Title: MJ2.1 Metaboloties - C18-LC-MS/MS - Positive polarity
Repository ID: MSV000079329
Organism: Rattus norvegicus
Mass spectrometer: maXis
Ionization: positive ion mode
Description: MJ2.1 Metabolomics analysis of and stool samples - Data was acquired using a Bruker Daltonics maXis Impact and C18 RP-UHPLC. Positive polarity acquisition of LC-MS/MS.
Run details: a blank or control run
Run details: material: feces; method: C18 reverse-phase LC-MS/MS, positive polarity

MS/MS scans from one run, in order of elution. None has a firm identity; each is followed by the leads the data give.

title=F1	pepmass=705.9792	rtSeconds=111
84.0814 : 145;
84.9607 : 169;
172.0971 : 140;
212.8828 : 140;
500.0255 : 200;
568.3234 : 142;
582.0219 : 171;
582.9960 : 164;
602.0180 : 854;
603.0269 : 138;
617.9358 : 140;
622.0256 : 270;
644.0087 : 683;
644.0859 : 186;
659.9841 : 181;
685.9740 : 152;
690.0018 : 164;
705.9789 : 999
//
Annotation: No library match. No confident formula. Precursor loses HF to 685.9740. Small ions: 172.0971 C8H14NO3+, 84.0814 C5H10N+.

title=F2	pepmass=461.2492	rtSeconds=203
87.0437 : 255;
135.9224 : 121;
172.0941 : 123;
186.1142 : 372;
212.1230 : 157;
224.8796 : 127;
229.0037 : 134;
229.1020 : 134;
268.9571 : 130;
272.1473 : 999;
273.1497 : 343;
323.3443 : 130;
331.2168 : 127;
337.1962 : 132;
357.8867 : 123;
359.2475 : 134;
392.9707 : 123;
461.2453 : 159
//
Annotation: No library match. No confident formula. Small ions: 87.0437 C4H7O2+.

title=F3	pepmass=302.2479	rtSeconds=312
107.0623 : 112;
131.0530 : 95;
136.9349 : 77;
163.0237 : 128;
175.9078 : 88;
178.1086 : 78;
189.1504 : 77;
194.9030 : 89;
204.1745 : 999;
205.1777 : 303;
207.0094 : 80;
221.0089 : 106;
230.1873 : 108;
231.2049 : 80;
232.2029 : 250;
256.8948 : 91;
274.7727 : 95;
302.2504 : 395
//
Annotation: Tentative composition C20H32NO+.

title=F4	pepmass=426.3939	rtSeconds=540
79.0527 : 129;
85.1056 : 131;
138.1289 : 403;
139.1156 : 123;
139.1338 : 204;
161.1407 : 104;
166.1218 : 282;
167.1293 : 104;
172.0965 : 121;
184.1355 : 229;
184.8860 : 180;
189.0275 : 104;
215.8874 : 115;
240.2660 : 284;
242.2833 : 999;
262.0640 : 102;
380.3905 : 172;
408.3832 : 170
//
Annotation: The ion is C26H52NO3+.

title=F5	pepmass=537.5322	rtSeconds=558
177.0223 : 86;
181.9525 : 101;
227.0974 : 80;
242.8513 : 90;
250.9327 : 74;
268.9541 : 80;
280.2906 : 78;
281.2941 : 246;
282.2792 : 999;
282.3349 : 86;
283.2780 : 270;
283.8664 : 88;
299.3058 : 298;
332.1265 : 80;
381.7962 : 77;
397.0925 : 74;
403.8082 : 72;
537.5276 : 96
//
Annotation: Tentative composition C34H69N2O2+. A better scan would help confirm this.
Fragment ions: 299.3058 C18H39N2O+; 282.2792 C18H36NO+; 281.2941 C18H37N2+
Chance of each structure for C34H68N2O2 [M+H]+: N-[2-(hexadecanoylamino)ethyl]hexadecanamide, CCCCCCCCCCCCCCCC(=O)NCCNC(=O)CCCCCCCCCCCCCCC: 0.27; 2-hexyl-N-[2-(2-hexyldecanoylamino)ethyl]decanamide, CCCCCCCCC(CCCCCC)C(=O)NCCNC(=O)C(CCCCCC)CCCCCCCC: 0.03; something else: 0.70

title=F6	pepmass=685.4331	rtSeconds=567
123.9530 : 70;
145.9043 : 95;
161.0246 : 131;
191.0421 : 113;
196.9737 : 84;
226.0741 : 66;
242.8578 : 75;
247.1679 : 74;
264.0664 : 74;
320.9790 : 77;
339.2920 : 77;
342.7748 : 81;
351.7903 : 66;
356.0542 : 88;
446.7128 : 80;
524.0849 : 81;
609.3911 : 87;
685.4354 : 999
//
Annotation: Tentative composition C42H63NaO4P+. This ion alone may not settle the call.

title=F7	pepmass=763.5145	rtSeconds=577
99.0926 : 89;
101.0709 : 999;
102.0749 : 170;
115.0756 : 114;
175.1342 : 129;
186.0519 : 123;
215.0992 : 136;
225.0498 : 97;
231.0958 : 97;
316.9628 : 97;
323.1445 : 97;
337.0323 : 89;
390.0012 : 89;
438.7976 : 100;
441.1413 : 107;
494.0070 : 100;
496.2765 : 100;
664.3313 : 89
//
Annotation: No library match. No confident formula. Small ions: 115.0756 C6H11O2+, 101.0709 C4H9N2O+.

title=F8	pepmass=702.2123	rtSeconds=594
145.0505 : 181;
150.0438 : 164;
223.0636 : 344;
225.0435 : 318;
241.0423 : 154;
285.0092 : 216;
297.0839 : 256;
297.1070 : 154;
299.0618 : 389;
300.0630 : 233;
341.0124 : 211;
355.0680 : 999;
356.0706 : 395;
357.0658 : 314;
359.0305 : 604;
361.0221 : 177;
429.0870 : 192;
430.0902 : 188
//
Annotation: Likely siloxane background ion. A better scan would help confirm this.

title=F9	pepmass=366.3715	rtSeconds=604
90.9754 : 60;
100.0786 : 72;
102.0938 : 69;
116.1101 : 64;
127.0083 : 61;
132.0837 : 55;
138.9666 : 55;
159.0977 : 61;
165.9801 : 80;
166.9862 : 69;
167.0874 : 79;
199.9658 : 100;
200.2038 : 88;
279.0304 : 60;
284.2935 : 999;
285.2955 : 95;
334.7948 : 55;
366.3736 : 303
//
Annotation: Tentative composition C24H48NO+.
Fragment ions: 366.3736 precursor; 284.2935 C18H38NO+ (loss of C6H10)

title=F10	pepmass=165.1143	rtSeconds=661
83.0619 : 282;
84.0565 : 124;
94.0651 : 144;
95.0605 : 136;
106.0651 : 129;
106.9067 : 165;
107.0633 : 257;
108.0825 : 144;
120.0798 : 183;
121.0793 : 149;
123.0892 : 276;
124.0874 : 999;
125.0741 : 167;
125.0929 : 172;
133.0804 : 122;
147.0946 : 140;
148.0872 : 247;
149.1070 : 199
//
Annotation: Tentative composition C8H13N4+. A better scan would help confirm this. Some main peaks are unassigned, so the spectrum may be mixed.
